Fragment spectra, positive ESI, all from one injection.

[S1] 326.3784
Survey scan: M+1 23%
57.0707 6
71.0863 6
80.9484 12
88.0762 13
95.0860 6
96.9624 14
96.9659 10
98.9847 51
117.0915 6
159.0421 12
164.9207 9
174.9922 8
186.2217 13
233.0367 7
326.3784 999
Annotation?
Tentative composition C22H48N+. It comes off at 260 s. CE 27.5.

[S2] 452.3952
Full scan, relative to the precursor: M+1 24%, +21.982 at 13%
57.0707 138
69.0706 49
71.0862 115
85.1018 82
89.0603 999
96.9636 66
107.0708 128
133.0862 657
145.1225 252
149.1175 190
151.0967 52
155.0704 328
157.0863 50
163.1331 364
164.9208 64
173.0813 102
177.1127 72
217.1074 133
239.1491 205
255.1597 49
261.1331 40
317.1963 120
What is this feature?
C24H54NO6+; most likely C24H50O6 as [M+NH4]+. No structure assigned. (p = 0.79). It comes off at 261 s. CE 27.5.
Candidates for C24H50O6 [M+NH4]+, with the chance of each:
CCCCCCCCCCCCCCOCCOCCOCCOCCOCCO, p=0.30
CCCCCCCCCCOCCOCCOCCOCCOCCOCCCC, p=0.09
not listed, p=0.61
Peak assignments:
57.0707: C4H9+
69.0706: C5H9+
71.0862: C5H11+
85.1018: C6H13+
107.0708: C4H11O3+
145.1225: C8H17O2+
149.1175: C7H17O3+
151.0967: C6H15O4+
155.0704: C8H11O3+
157.0863: C8H13O3+
163.1331: C8H19O3+
173.0813: C8H13O4+
239.1491: C10H23O6+

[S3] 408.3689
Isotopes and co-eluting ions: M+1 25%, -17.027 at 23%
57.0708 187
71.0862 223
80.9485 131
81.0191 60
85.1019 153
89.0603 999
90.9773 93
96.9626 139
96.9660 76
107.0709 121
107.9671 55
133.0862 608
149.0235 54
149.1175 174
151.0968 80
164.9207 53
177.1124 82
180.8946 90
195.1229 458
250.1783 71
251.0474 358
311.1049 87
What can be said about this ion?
Tentative composition C22H50NO5+. (p = 0.64). It comes off at 264 s. CE 27.5.
Candidates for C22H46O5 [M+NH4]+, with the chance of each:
2-[2-[2-(2-tetradecoxyethoxy)ethoxy]ethoxy]ethanol, CCCCCCCCCCCCCCOCCOCCOCCOCCO, p=0.39
CCCCCCCCCCCCC(C)OCCOCCOCCOCCO (in silico), p=0.03
not listed, p=0.58
Peak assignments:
57.0708: C4H9+
71.0862: C5H11+
81.0191: CH5O4+
85.1019: C6H13+
107.0709: C4H11O3+
149.1175: C7H17O3+
151.0968: C6H15O4+
195.1229: C8H19O5+

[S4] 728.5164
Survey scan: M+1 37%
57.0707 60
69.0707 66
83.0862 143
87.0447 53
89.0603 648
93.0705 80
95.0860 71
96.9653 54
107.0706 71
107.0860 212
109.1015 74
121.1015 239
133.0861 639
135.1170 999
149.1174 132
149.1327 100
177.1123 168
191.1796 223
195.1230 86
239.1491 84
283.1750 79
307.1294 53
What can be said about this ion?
Tentative composition C36H74NO13+. The call may need more than this one scan. (p = 0.81). It comes off at 265 s. CE 27.5.
Candidates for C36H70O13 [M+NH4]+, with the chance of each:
CCCCCCCCCC(=O)OCCOCCOCCOCCOCCOCCOCCOCCOCCOCCOC(=O)CCCCC, p=0.12
CCCCC(CC)C(=O)OCCOCCOCCOCCOCCOCCOCCOCCOCCOCCOC(=O)C(CC)CCCC, p=0.08
CCCCCCCC(=O)OCCOCCOCCOCCOCCOCCOCCOCCOCCOCCOC(=O)C(CC)CCCC, p=0.04
not listed, p=0.76
Peak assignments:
57.0707: C4H9+
69.0707: C5H9+
83.0862: C6H11+
87.0447: C4H7O2+
89.0603: C4H9O2+
93.0705: C7H9+
95.0860: C7H11+
107.0706: C4H11O3+
107.0860: C8H11+
109.1015: C8H13+
133.0861: C6H13O3+
149.1174: C7H17O3+
149.1327: C11H17+
177.1123: C8H17O4+
191.1796: C14H23+
195.1230: C8H19O5+
239.1491: C10H23O6+

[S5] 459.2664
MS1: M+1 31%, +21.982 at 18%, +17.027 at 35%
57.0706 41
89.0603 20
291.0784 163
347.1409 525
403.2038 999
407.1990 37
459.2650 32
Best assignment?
Tentative composition C27H40O4P+. (p = 0.54). It comes off at 266 s. CE 27.5.
Peak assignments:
57.0706: C4H9+
291.0784: C15H16O4P+
347.1409: C19H24O4P+
403.2038: C23H32O4P+ loss of C4H8
459.2650: C27H40O4P+ (precursor)

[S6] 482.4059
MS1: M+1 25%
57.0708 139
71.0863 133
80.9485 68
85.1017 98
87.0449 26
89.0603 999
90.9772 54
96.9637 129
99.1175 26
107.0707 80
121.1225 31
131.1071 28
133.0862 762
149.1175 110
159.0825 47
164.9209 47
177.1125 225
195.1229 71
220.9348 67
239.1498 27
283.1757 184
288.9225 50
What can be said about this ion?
C25H56NO7+; most likely C25H52O7 as [M+NH4]+. No structure assigned. (p = 0.87). It comes off at 266 s. CE 27.5.
Candidates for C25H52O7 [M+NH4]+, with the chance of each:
CCCCCCCCCCCCCOCCOCCOCCOCCOCCOCCO, p=0.15
CCCCCCCCCCCC(C)OCCOCCOCCOCCOCCOCCO (in silico), p=0.08
not listed, p=0.77
Peak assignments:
57.0708: C4H9+
71.0863: C5H11+
85.1017: C6H13+
107.0707: C4H11O3+
149.1175: C7H17O3+
195.1229: C8H19O5+
283.1757: C12H27O7+

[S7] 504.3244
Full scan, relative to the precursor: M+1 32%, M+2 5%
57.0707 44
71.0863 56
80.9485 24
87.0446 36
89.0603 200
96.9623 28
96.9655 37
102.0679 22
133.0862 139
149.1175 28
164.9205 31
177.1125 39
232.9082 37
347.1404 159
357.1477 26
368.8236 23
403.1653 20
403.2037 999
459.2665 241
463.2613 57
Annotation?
By mass alone: 133.0862 C6H13O3+, 89.0603 C4H9O2+, 71.0863 C5H11+. Commonly read as 89.0603 (polyethylene glycol unit), though other structures fit. It comes off at 267 s. CE 27.5.

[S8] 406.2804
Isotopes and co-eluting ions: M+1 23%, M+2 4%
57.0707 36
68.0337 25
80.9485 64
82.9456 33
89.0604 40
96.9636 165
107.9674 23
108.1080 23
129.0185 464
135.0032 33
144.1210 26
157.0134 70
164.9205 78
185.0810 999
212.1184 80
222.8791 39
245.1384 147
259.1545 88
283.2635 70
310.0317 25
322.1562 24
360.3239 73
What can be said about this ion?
[M+NH4]+ of C20H36O7; a weak lead is CCCCCCOC(=O)C(O)(CC(=O)OCCCC)CC(=O)OCCCC or something close to it. Class: Carboxylic acids and derivatives. (p = 0.52). It comes off at 268 s. CE 27.5.
Candidates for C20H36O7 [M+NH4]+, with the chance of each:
CCCCCCOC(=O)C(O)(CC(=O)OCCCC)CC(=O)OCCCC, p=0.41
CCCCCCOC(=O)CC(O)(CC(=O)OCCCC)C(=O)OCCCC (in silico), p=0.07
not listed, p=0.52
Peak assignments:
129.0185: C5H5O4+
157.0134: C6H5O5+
185.0810: C9H13O4+
259.1545: C13H23O5+
283.2635: C18H35O2+

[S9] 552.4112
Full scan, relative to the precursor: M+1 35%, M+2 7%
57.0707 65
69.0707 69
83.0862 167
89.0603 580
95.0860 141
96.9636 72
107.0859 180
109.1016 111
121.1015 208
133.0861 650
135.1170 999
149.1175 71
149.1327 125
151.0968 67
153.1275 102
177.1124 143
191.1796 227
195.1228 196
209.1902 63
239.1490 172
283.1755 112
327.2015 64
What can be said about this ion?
Tentative composition C28H58NO9+. (p = 0.64). It comes off at 268 s. CE 27.5.
Peak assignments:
57.0707: C4H9+
69.0707: C5H9+
83.0862: C6H11+
89.0603: C4H9O2+
95.0860: C7H11+
107.0859: C8H11+
109.1016: C8H13+
133.0861: C6H13O3+
149.1175: C7H17O3+
149.1327: C11H17+
151.0968: C6H15O4+
153.1275: C10H17O+
177.1124: C8H17O4+
191.1796: C14H23+
195.1228: C8H19O5+
209.1902: C14H25O+
283.1755: C12H27O7+

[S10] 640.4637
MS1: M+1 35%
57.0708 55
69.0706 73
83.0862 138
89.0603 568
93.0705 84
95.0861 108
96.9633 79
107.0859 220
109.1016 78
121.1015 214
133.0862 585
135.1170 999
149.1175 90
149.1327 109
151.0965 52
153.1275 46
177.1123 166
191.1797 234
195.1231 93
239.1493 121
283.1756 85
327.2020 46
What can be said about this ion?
Tentative composition C32H66NO11+. The call may need more than this one scan. (p = 0.79). It comes off at 269 s. CE 27.5.
Peak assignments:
57.0708: C4H9+
69.0706: C5H9+
83.0862: C6H11+
89.0603: C4H9O2+
93.0705: C7H9+
95.0861: C7H11+
107.0859: C8H11+
109.1016: C8H13+
133.0862: C6H13O3+
149.1175: C7H17O3+
149.1327: C11H17+
151.0965: C6H15O4+
153.1275: C10H17O+
177.1123: C8H17O4+
191.1797: C14H23+
195.1231: C8H19O5+
239.1493: C10H23O6+
283.1756: C12H27O7+
327.2020: C14H31O8+

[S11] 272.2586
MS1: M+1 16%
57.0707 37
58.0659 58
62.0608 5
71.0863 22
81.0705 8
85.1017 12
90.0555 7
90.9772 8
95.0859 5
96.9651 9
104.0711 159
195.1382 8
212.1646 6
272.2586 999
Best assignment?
[M+H]+ of C16H33NO2; a weak lead is 2-(Dodecyldimethylammonio)acetate, CCCCCCCCCCCC[N+](C)(C)CC(=O)[O-] or something close to it. (p = 0.70). It comes off at 269 s. CE 27.5.
Candidates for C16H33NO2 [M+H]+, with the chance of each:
2-(Dodecyldimethylammonio)acetate, CCCCCCCCCCCC[N+](C)(C)CC(=O)[O-], p=0.70
not listed, p=0.30
Peak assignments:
57.0707: C4H9+
58.0659: C3H8N+
71.0863: C5H11+
81.0705: C6H9+
85.1017: C6H13+
90.0555: C3H8NO2+
104.0711: C4H10NO2+
272.2586: C16H34NO2+ (precursor)

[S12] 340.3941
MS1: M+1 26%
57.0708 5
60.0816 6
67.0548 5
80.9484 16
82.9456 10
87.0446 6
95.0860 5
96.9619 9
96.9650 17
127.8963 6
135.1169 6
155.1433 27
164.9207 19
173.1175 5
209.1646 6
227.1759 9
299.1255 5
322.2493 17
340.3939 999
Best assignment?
By mass alone: 95.0860 C7H11+, 87.0446 C4H7O2+, 67.0548 C5H7+, 60.0816 C3H10N+. It comes off at 272 s. CE 27.5.

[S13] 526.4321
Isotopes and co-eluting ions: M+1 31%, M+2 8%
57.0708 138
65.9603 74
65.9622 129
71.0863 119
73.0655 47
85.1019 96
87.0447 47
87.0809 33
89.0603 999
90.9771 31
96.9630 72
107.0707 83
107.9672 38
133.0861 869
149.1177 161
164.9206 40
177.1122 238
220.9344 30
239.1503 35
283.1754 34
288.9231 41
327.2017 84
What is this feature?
C27H60NO8+; most likely C27H56O8 as [M+NH4]+. No structure assigned. (p = 0.86). It comes off at 272 s. CE 27.5.
Candidates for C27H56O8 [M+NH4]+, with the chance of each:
CCCCCCCCCCCCCOCCOCCOCCOCCOCCOCCOCCO, p=0.13
CC(C)CCCCCCCCCCOCCOCCOCCOCCOCCOCCOCCO, p=0.07
CCCCCCCCCCCC(C)OCCOCCOCCOCCOCCOCCOCCO (in silico), p=0.04
not listed, p=0.76
Peak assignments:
57.0708: C4H9+
71.0863: C5H11+
73.0655: C4H9O+
85.1019: C6H13+
87.0447: C4H7O2+
107.0707: C4H11O3+
149.1177: C7H17O3+
327.2017: C14H31O8+

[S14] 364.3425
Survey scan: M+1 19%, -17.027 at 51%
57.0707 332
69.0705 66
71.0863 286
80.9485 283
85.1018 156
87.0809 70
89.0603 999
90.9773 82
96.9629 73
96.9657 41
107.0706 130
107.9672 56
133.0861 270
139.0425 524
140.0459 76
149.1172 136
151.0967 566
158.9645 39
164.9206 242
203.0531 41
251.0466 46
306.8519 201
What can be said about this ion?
[M+NH4]+ of C20H42O4; a weak lead is 2-[2-(2-tetradecoxyethoxy)ethoxy]ethanol, CCCCCCCCCCCCCCOCCOCCOCCO or something close to it. (p = 0.54). It comes off at 272 s. CE 27.5.
Candidates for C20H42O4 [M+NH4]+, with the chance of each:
2-[2-(2-tetradecoxyethoxy)ethoxy]ethanol, CCCCCCCCCCCCCCOCCOCCOCCO, p=0.54
2-[2-(2-tetradecan-2-yloxyethoxy)ethoxy]ethanol, CCCCCCCCCCCCC(C)OCCOCCOCCO, p=0.03
not listed, p=0.43
Peak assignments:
57.0707: C4H9+
69.0705: C5H9+
71.0863: C5H11+
85.1018: C6H13+
87.0809: C5H11O+
107.0706: C4H11O3+
149.1172: C7H17O3+
151.0967: C6H15O4+

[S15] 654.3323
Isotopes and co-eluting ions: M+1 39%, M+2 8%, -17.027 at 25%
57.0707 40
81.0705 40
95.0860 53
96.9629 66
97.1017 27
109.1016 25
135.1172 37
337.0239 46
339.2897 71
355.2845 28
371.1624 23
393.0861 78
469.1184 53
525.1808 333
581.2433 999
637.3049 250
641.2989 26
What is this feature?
Tentative composition C33H54NO8P2+. (p = 0.58). It comes off at 274 s. CE 27.5.
Candidates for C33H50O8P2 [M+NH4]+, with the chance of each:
CC(C)(C)c1ccc(OP2(=O)OCC3(CO2)COP(=O)(Oc2ccc(C(C)(C)C)cc2C(C)(C)C)OC3)c(C(C)(C)C)c1, p=0.28
not listed, p=0.72
Peak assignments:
95.0860: C7H11+
337.0239: C11H15O8P2+
339.2897: C21H39O3+
469.1184: C21H27O8P2+
525.1808: C25H35O8P2+
581.2433: C29H43O8P2+ loss of C4H11N

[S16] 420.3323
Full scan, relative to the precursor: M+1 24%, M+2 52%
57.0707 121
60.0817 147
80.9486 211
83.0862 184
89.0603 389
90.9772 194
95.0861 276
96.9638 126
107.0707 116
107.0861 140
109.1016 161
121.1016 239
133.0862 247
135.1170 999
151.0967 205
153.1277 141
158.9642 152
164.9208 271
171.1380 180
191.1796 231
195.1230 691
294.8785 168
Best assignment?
Tentative composition C22H46NO6+. (p = 0.62). It comes off at 276 s. CE 27.5.
Peak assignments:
57.0707: C4H9+
83.0862: C6H11+
95.0861: C7H11+
107.0707: C4H11O3+
107.0861: C8H11+
109.1016: C8H13+
151.0967: C6H15O4+
153.1277: C10H17O+
171.1380: C10H19O2+
191.1796: C14H23+
195.1230: C8H19O5+

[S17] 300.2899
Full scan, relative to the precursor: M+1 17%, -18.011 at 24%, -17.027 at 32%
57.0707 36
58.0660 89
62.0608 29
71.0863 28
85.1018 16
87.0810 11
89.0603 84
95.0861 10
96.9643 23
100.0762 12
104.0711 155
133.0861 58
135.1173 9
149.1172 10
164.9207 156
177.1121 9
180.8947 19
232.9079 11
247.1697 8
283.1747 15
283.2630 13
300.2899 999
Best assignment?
Composition C18H38NO2+; not identified further. (p = 0.99). It comes off at 277 s. CE 27.5.
Peak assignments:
57.0707: C4H9+
58.0660: C3H8N+
62.0608: C2H8NO+
71.0863: C5H11+
85.1018: C6H13+
87.0810: C5H11O+
95.0861: C7H11+
100.0762: C5H10NO+
104.0711: C4H10NO2+
300.2899: C18H38NO2+ (precursor)

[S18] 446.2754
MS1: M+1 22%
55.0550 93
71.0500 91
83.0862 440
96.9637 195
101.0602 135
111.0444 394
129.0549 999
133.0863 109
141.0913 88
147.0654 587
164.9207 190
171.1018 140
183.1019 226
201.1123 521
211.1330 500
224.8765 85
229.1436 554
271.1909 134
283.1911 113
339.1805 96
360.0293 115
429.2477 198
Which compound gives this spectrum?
C22H40NO8+; most likely C22H36O8 as [M+NH4]+. No structure assigned. (p = 0.90). It comes off at 277 s. CE 27.5.
Candidates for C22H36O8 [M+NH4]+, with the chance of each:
O=C1CCCCC(=O)OCCCCOC(=O)CCCCC(=O)OCCCCCCO1 (in silico), p=0.09
CC1(C)COC(=O)CCCCC(=O)OCC(C)(C)COC(=O)CCCCC(=O)OC1, p=0.04
O=C1CCCCCCC(=O)OCCCCOC(=O)CCCCC(=O)OCCCCO1 (in silico), p=0.03
not listed, p=0.84
Peak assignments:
55.0550: C4H7+
71.0500: C4H7O+
83.0862: C6H11+
101.0602: C5H9O2+
111.0444: C6H7O2+
129.0549: C6H9O3+
133.0863: C6H13O3+
141.0913: C8H13O2+
147.0654: C6H11O4+
171.1018: C9H15O3+
183.1019: C10H15O3+
201.1123: C10H17O4+
211.1330: C12H19O3+
229.1436: C12H21O4+
271.1909: C15H27O4+
283.1911: C16H27O4+

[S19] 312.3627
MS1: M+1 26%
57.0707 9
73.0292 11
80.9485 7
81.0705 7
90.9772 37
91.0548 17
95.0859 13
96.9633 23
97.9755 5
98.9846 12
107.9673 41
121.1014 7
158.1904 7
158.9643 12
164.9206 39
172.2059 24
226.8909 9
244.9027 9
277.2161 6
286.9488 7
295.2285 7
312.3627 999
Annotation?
By mass alone: 95.0859 C7H11+, 91.0548 C7H7+, 81.0705 C6H9+, 73.0292 C3H5O2+, 57.0707 C4H9+. Commonly read as 91.0548 (benzyl or tropylium), though other structures fit. It comes off at 277 s. CE 27.5.

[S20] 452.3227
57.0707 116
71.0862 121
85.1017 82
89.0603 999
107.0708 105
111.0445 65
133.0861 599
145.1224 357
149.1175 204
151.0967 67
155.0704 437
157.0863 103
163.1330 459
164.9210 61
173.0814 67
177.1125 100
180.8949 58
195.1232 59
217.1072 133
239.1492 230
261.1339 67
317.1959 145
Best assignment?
Likely Bis[2-(2-butoxyethoxy)ethyl] hexandioate, CCCCOCCOCCOC(=O)CCCCC(=O)OCCOCCOCCCC (C22H42O8, [M+NH4]+). (p = 0.72) The spectrum may be mixed. It comes off at 278 s. CE 27.5.
Candidates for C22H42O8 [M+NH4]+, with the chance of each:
Bis[2-(2-butoxyethoxy)ethyl] hexandioate, CCCCOCCOCCOC(=O)CCCCC(=O)OCCOCCOCCCC, p=0.72
not listed, p=0.28
Peak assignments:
57.0707: C4H9+ (*CCCC)
71.0862: C5H11+
85.1017: C6H13+
89.0603: C4H9O2+
107.0708: C4H11O3+
111.0445: C6H7O2+
133.0861: C6H13O3+
145.1224: C8H17O2+ (*CCOCCOCCCC)
149.1175: C7H17O3+
151.0967: C6H15O4+
155.0704: C8H11O3+
157.0863: C8H13O3+
163.1330: C8H19O3+ (*OCCOCCOCCCC)
173.0814: C8H13O4+
177.1125: C8H17O4+
195.1232: C8H19O5+
217.1072: C10H17O5+
239.1492: C10H23O6+

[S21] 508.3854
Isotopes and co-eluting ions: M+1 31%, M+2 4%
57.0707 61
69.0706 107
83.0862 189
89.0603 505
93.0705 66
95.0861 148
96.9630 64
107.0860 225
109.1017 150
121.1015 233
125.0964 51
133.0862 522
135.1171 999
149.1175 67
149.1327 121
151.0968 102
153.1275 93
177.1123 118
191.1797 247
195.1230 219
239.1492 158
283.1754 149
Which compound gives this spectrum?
C26H54NO8+; most likely C26H50O8 as [M+NH4]+. No structure assigned. (p = 0.78). It comes off at 279 s. CE 27.5.
Peak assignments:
57.0707: C4H9+
69.0706: C5H9+
83.0862: C6H11+
89.0603: C4H9O2+
93.0705: C7H9+
95.0861: C7H11+
107.0860: C8H11+
109.1017: C8H13+
125.0964: C8H13O+
133.0862: C6H13O3+
149.1175: C7H17O3+
149.1327: C11H17+
151.0968: C6H15O4+
153.1275: C10H17O+
177.1123: C8H17O4+
191.1797: C14H23+
195.1230: C8H19O5+
239.1492: C10H23O6+
283.1754: C12H27O7+

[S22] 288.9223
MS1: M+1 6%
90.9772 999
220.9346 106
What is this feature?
Reads as inorganic or metal-containing ion. A better scan would help confirm this. (p = 0.78). It comes off at 280 s. CE 27.5.

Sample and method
Sample origin: Homo sapiens
Mass spectrometer: Thermo Q Exactive Orbitrap
Extract: hexane phase (neutral lipids)
Clinical group: healthy
Material: adipose tissue
Sample: extraction phase: HEX; sample source: Gluteal WAT; chromatography: Reversed phase; Thermo Accucore C18 (150 x 2.1mm,2.6um)
Study: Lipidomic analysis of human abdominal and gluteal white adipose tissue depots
